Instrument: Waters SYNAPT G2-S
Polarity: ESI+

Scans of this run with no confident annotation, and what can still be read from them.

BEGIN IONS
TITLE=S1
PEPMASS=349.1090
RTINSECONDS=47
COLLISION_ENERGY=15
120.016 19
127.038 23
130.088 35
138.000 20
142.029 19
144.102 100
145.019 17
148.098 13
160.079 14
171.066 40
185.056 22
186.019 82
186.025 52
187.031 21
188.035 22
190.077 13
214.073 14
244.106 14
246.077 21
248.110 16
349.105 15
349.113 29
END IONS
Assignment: Fragments with one fitting formula: 130.088 C6H12NO2+. No formula scored well. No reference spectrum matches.

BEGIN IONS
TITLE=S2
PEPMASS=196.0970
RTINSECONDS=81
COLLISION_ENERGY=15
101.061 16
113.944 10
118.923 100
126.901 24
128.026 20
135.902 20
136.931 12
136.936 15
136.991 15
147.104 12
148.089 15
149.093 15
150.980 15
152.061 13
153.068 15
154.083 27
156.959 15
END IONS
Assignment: Ion formula probably C10H14NO3+. This scan alone may not settle the call. Much of the strong signal is not assigned to this ion. The spectrum may be mixed.

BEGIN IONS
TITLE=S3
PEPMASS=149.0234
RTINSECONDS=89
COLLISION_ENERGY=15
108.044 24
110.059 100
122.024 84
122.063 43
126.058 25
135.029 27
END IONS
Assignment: Ion formula probably C8H5O3+. Another ion of the same compound would help confirm this. Much of the strong signal is not assigned to this ion.

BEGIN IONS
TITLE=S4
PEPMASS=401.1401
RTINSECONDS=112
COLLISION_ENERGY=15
124.991 36
129.022 22
129.070 25 C10H9+
157.112 21
174.094 21
207.089 20
207.103 20
216.069 26
225.070 37
225.106 73
226.110 21
229.102 33 C6H17N2O7+
247.092 21
251.071 23
268.126 25
275.979 26
290.147 31
291.117 21
300.112 21
313.074 29
395.382 23
401.145 100 C14H21N6O8+ precursor
END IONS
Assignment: Ion formula probably C14H21N6O8+. Another ion of the same compound would help confirm this. Estimated probability 0.54.

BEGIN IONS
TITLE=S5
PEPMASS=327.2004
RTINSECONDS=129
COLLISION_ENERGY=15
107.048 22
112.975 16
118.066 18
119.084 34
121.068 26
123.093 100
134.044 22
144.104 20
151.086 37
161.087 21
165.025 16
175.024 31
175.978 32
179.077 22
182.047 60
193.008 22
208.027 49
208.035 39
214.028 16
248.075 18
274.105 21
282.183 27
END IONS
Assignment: Fragments with one fitting formula: 123.093 C7H11N2+, 118.066 C8H8N+. No formula scored well. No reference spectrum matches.

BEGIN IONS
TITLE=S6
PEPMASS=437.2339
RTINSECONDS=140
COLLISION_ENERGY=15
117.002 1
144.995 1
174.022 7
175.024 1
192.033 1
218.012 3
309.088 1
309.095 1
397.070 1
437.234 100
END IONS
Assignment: Ion formula C18H38NaO10+; adduct and structure open. Another ion of the same compound would help confirm this.

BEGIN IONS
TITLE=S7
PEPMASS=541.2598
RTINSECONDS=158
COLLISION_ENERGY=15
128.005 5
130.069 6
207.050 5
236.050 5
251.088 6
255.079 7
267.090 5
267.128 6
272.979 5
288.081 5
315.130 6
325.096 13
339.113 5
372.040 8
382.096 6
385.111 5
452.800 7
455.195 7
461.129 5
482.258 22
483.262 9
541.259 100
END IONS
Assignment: Ion formula probably C22H46KO12+. Another ion of the same compound would help confirm this.

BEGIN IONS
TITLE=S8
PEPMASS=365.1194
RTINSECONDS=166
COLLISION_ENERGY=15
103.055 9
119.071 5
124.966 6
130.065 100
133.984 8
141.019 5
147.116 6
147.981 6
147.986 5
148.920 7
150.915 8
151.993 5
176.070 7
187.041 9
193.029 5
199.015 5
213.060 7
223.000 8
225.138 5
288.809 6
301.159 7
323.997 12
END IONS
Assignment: Fragments with one fitting formula: 130.065 C9H8N+, 103.055 C8H7+. Often a marker: 130.065 (indole methylene); isomers are possible. No formula scored well. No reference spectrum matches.
